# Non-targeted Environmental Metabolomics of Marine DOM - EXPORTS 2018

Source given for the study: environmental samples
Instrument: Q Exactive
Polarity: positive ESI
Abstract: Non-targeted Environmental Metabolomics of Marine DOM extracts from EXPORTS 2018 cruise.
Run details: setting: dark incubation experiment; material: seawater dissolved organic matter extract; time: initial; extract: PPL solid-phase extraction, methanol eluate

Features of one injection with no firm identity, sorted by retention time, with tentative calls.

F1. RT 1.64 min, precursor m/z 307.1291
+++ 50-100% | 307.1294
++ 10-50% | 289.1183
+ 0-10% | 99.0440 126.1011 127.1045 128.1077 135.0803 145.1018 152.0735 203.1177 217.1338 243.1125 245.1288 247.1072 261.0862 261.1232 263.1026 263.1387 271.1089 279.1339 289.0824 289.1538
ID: Tentative composition C15H19N2O5+.
Annotated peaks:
m/z 99.0440 C5H7O2+
m/z 135.0803 C9H11O+ loss of C6H8N2O4
m/z 145.1018 C11H13+ loss of C4H6N2O5
m/z 203.1177 C12H15N2O+ loss of C3H4O4
m/z 217.1338 C13H17N2O+ loss of C2H2O4
m/z 243.1125 C14H15N2O2+ loss of CH2O2 + H2O
m/z 245.1288 C14H17N2O2+ loss of CH2O3
m/z 247.1072 C13H15N2O3+ loss of C2H4O2
m/z 261.0862 C13H13N2O4+ loss of C2H6O
m/z 261.1232 C14H17N2O3+ loss of CH2O2
m/z 263.1026 C13H15N2O4+ loss of C2H4O
m/z 263.1387 C14H19N2O3+ loss of CO2
m/z 279.1339 C14H19N2O4+ loss of CO
m/z 289.1183 C15H17N2O4+ loss of H2O
m/z 307.1294 C15H19N2O5+ (precursor)

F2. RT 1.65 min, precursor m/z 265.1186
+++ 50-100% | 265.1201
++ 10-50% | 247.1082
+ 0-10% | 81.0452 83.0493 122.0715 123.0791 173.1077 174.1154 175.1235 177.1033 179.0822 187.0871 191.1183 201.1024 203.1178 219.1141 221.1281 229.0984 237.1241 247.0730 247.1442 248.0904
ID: Neutral losses: H2O to 247.1082, 2 H2O to 229.0984, CH2O2 to 219.1141, C2H2O3 to 191.1183. Low-mass fragments fit 173.1077 C11H13N2+, 122.0715 C6H8N3+, 83.0493 C5H7O+, 81.0452 C4H5N2+.

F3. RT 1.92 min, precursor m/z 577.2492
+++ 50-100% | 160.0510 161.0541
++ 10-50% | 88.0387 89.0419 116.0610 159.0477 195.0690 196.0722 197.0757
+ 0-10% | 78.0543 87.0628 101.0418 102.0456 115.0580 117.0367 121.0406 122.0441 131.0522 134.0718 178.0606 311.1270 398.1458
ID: Low-mass fragments fit 134.0718 C7H8N3+.

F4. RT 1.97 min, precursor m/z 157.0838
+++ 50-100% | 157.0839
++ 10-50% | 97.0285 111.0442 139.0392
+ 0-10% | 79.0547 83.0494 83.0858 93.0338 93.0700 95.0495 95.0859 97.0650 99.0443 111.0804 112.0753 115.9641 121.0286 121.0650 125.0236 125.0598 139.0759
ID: Low-mass fragments fit 111.0442 C6H7O2+, 97.0285 C5H5O2+, 83.0494 C5H7O+.

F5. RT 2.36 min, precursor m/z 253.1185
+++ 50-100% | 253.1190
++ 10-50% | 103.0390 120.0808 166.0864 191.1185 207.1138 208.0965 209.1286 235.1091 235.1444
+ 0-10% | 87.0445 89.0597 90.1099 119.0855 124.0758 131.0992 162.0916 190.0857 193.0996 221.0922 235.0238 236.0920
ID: The ion is C12H17N2O4+.
Annotated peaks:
m/z 87.0445 C4H7O2+ loss of C8H10N2O2
m/z 89.0597 C4H9O2+ loss of C8H8N2O2
m/z 103.0390 C4H7O3+ loss of C8H10N2O
m/z 119.0855 C9H11+ loss of C3H6N2O4
m/z 120.0808 C8H10N+ loss of C4H7NO4
m/z 124.0758 C7H10NO+ loss of C5H7NO3
m/z 162.0916 C10H12NO+ loss of C2H5NO3
m/z 166.0864 C9H12NO2+ loss of C3H5NO2
m/z 190.0857 C11H12NO2+ loss of CH5NO2
m/z 191.1185 C11H15N2O+ loss of CH2O3
m/z 207.1138 C11H15N2O2+ loss of CH2O2
m/z 208.0965 C11H14NO3+ loss of CH3NO
m/z 209.1286 C11H17N2O2+ loss of CO2
m/z 221.0922 C11H13N2O3+ loss of CH4O
m/z 236.0920 C12H14NO4+ loss of NH3
m/z 253.1190 C12H17N2O4+ (precursor)

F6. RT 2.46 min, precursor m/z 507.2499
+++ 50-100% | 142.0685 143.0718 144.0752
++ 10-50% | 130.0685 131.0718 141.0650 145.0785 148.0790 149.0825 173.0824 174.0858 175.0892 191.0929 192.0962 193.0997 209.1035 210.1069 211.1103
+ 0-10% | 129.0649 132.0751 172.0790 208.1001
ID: Low-mass fragments fit 173.0824 C9H9N4+, 149.0825 C7H9N4+.

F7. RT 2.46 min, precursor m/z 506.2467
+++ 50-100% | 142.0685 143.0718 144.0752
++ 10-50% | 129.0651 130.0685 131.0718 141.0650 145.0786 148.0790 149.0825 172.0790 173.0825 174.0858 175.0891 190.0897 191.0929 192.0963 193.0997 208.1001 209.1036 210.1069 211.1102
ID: Low-mass fragments fit 173.0825 C9H9N4+, 149.0825 C7H9N4+.

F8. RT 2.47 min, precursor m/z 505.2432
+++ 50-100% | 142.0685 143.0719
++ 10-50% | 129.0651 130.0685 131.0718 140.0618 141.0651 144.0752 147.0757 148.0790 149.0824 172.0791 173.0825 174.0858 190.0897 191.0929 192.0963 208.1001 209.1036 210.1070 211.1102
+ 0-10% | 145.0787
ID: Low-mass fragments fit 173.0825 C9H9N4+, 149.0824 C7H9N4+.

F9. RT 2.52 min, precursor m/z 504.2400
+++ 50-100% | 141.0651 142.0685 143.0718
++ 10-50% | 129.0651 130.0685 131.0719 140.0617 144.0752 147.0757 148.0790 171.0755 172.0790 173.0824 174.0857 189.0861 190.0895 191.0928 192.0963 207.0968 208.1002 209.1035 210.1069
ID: Low-mass fragments fit 173.0824 C9H9N4+.

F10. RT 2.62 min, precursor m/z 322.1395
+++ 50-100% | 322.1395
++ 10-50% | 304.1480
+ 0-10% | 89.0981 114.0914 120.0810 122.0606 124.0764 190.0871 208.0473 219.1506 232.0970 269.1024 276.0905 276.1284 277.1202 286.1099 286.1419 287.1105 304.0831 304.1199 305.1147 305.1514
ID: Low-mass fragments fit 122.0606 C7H8NO+, 120.0810 C8H10N+, 114.0914 C6H12NO+. Possible markers: 120.0810 (phenylalanine immonium).

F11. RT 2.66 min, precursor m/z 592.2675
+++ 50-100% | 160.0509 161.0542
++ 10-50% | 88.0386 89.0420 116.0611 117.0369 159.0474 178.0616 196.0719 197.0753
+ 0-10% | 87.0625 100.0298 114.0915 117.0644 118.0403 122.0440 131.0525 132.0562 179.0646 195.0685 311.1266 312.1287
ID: Low-mass fragments fit 118.0403 C6H4N3+, 114.0915 C6H12NO+.

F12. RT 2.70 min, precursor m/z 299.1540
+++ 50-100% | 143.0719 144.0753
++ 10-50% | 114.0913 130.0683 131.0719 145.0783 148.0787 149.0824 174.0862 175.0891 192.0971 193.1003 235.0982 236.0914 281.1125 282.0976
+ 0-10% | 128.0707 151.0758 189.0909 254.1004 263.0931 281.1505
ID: Low-mass fragments fit 151.0758 C9H11O2+, 149.0824 C7H9N4+, 128.0707 C6H10NO2+, 114.0913 C6H12NO+.

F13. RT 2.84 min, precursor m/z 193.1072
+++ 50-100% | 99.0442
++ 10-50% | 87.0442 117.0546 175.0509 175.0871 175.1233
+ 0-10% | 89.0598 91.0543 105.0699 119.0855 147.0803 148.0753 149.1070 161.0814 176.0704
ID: Likely formula C8H16O5 ([M+H]+, ion C8H17O5+).
Annotated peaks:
m/z 87.0442 C4H7O2+ loss of C4H10O3
m/z 89.0598 C4H9O2+ loss of C4H8O3
m/z 99.0442 C5H7O2+ loss of C3H10O3
m/z 117.0546 C5H9O3+ loss of C3H8O2
m/z 161.0814 C7H13O4+ loss of CH4O

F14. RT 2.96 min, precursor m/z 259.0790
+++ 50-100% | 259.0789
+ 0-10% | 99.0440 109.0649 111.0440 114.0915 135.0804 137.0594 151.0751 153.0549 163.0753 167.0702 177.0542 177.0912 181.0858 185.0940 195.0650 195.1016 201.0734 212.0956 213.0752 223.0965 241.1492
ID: Low-mass fragments fit 135.0804 C9H11O+, 109.0649 C7H9O+, 99.0440 C5H7O2+.

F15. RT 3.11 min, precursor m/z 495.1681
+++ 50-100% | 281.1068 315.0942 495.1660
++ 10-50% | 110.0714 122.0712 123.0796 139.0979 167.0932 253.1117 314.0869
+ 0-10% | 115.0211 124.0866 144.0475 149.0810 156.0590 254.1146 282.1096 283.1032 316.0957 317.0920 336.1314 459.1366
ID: Low-mass fragments fit 167.0932 C7H11N4O+, 149.0810 C6H13O4+, 139.0979 C6H11N4+, 124.0866 C6H10N3+, 122.0712 C6H8N3+, 110.0714 C5H8N3+. Possible markers: 110.0714 (histidine immonium).
